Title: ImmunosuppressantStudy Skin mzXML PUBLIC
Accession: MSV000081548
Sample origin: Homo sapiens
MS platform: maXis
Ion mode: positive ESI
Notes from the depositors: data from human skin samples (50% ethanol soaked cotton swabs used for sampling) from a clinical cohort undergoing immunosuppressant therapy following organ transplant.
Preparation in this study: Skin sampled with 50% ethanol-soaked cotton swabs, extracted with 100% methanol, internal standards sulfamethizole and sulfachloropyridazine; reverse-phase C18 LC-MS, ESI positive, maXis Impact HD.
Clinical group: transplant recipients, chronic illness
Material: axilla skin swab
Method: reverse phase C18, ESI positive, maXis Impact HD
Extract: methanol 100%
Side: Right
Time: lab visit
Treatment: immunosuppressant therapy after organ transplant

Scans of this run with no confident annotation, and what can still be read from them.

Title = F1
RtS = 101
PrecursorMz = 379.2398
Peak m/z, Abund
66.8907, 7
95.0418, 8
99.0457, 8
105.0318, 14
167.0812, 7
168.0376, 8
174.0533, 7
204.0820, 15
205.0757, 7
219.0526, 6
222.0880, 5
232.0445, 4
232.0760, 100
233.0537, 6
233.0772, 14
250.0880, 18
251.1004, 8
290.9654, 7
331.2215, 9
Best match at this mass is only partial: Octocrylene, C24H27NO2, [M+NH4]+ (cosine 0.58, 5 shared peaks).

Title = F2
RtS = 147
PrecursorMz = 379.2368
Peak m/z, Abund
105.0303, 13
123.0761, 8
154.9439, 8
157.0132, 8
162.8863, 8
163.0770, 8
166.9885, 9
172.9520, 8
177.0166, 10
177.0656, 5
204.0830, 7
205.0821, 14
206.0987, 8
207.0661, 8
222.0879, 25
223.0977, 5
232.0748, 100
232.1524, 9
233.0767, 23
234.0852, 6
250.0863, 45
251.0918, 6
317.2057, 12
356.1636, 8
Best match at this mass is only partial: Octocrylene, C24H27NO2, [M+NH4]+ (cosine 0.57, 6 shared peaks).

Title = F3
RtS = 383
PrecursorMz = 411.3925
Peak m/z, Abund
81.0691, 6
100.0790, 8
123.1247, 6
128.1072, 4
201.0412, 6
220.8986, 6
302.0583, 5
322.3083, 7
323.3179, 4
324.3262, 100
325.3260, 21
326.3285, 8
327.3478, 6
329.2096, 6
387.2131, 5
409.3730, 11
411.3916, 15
Tentative formulas, best first: C25H51N2O2+ (score 0.16, explains 44%). By mass alone: 81.0691 C6H9+.

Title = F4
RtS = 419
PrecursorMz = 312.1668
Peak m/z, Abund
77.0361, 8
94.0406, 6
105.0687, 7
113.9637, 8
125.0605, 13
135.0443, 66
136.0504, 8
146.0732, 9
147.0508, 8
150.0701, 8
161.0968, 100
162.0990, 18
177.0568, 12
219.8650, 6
Ion formula probably C20H23O3+. What was isolated is the M+1 isotope of that ion.

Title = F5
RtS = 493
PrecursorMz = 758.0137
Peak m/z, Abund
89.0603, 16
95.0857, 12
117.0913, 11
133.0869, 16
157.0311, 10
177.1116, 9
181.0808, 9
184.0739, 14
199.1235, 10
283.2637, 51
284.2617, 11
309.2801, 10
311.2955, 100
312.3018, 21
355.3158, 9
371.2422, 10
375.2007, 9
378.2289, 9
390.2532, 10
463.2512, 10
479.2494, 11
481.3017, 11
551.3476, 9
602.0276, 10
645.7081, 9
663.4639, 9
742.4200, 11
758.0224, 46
By mass alone: 133.0869 C6H13O3+, 117.0913 C6H13O2+, 95.0857 C7H11+, 89.0603 C4H9O2+.

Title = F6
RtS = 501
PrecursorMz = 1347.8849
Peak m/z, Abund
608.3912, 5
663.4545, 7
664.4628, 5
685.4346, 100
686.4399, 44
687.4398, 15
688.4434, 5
Ion formula probably C84H126NaO8P2+. This ion alone may not settle the call. Much of the strong signal is not assigned to this ion.

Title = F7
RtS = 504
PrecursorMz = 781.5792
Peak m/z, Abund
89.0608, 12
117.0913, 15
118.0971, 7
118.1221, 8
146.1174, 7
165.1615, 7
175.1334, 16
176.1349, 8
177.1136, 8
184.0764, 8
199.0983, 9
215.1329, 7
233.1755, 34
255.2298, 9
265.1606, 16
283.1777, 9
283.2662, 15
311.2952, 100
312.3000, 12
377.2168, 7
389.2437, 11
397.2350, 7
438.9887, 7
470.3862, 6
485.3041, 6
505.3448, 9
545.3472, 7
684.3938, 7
By mass alone: 118.1221 C6H16NO+, 117.0913 C6H13O2+, 89.0608 C4H9O2+.

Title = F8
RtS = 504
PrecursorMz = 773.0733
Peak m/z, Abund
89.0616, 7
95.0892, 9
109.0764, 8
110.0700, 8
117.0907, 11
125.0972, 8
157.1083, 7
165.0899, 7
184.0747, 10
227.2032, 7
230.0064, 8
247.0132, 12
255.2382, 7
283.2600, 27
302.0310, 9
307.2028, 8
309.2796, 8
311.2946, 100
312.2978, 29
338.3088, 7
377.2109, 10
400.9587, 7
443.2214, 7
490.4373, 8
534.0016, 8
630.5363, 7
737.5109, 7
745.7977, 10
By mass alone: 125.0972 C8H13O+, 109.0764 C6H9N2+.

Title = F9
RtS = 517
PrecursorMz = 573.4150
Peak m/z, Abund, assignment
133.0994, 6, 
161.0619, 9, 
163.1511, 8, 
181.0834, 7, C8H14NaO3+
189.0970, 8, 
195.1001, 8, C9H16NaO3+
207.0920, 7, 
227.1307, 7, 
228.1323, 11, 
229.0713, 7, C10H13O6+
265.1089, 9, 
291.1922, 10, C16H28NaO3+
297.1367, 7, 
315.1511, 5, 
317.1736, 100, C17H26NaO4+
318.1792, 25, 
319.1901, 17, 
339.1081, 7, 
349.2492, 7, 
369.3339, 5, 
377.2187, 8, 
515.3688, 5, C30H52NaO5+ (loss of C3H6O)
570.7046, 7, 
571.3851, 8, 
571.4606, 5, 
571.7279, 8, 
573.4113, 15, C33H58NaO6+ (precursor)
Ion C33H58NaO6+, likely [M+Na]+ of C33H58O6; structure open. This scan alone may not settle the call.

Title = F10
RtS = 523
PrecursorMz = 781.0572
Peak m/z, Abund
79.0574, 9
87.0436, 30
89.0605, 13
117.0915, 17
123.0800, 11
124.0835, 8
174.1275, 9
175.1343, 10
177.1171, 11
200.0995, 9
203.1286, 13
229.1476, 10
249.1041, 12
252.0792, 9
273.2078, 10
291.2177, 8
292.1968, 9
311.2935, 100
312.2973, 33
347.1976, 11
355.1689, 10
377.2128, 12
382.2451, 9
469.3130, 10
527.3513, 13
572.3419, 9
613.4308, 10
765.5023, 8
By mass alone: 174.1275 C12H16N+, 117.0915 C6H13O2+, 89.0605 C4H9O2+, 87.0436 C4H7O2+.

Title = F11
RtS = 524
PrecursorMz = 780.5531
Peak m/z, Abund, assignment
87.0434, 21, C4H7O2+
117.0909, 9, C6H13O2+
123.0838, 8, 
133.0832, 11, 
163.1511, 9, 
169.0669, 7, 
177.1106, 10, 
203.1272, 13, C10H19O4+
212.0944, 7, 
221.1375, 9, 
229.0502, 7, C13H9O4+
233.1725, 12, 
235.1329, 8, C14H19O3+
243.1223, 8, C12H19O5+
245.1496, 9, 
261.1710, 11, C13H25O5+
309.2798, 9, C20H37O2+
311.2945, 100, C20H39O2+
312.2987, 31, 
327.2007, 10, 
337.3098, 7, C22H41O2+
377.2177, 7, 
387.2843, 7, 
419.2712, 8, 
421.2336, 7, C20H38O7P+
729.7817, 7, 
777.5569, 7, 
778.2524, 7, 
Ion formula probably C44H79NO8P+.

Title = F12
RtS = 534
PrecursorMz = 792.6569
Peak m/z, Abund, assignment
131.1056, 6, 
133.0875, 10, 
134.0571, 7, 
139.0767, 8, 
150.0555, 6, C8H8NO2+
166.0851, 6, 
188.0825, 7, 
223.1217, 7, 
227.2017, 80, C14H27O2+
228.2049, 13, 
255.2318, 14, C16H31O2+
256.2301, 7, 
283.2654, 25, 
284.2741, 8, 
289.1653, 10, C14H25O6+
309.2788, 54, C20H37O2+
310.2837, 12, 
311.2296, 9, 
311.2947, 100, C20H39O2+
312.2974, 41, 
337.2369, 7, C20H33O4+
345.2061, 7, C21H29O4+
373.2469, 6, 
377.2101, 6, 
472.2675, 6, 
664.4901, 6, 
789.5510, 6, 
789.6046, 14, 
[M+NH4]+ of C44H86O10; a weak lead is CCCCCCCCCCCCCCCCCC(=O)OCCOCCOCCOCCOCCOCCOCCOC(=O)CCCCCCCCCCC or something close to it. Class: Glycerolipids. This scan alone may not settle the call.
Possible structures for C44H86O10 [M+NH4]+ (probability): CCCCCCCCCCCCCCCCCC(=O)OCCOCCOCCOCCOCCOCCOCCOC(=O)CCCCCCCCCCC, p=53% | something else, p=47%

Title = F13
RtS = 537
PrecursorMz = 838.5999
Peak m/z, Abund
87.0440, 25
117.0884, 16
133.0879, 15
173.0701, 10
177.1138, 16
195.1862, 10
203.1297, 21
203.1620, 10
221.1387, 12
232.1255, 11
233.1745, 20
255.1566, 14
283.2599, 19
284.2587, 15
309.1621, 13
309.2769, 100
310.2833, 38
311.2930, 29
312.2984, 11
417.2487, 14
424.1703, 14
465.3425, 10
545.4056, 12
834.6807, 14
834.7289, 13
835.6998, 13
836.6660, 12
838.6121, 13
By mass alone: 87.0440 C4H7O2+.

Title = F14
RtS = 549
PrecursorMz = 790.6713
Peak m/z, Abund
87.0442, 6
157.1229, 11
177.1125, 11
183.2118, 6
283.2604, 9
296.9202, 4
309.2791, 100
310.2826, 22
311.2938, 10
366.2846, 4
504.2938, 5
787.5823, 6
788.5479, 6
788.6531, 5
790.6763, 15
By mass alone: 157.1229 C9H17O2+, 87.0442 C4H7O2+.

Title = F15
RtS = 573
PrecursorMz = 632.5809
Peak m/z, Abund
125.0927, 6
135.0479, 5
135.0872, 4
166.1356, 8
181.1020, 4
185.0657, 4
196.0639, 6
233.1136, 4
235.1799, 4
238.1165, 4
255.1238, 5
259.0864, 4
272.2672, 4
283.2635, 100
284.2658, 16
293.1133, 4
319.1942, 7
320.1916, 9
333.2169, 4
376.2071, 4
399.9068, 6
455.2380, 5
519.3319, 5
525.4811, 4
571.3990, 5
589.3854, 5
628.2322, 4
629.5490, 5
Tentative formulas, best first: C37H78NO6+ (score 0.09, explains 36%).

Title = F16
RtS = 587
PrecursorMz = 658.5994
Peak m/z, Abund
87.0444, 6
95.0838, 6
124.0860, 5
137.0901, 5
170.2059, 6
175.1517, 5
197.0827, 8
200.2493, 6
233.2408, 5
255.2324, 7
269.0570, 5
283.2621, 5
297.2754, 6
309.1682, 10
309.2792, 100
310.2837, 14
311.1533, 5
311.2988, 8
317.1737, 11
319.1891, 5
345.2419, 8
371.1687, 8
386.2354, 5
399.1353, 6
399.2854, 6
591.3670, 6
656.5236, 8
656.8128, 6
Tentative formulas, best first: C39H80NO6+ (score 0.51, explains 45%). Top candidate: [M+NH4]+ of C39H76O6. Under C39H80NO6+: fragments: 309.2792 C20H37O2+, 283.2621 C18H35O2+, 255.2324 C16H31O2+, 87.0444 C4H7O2+.
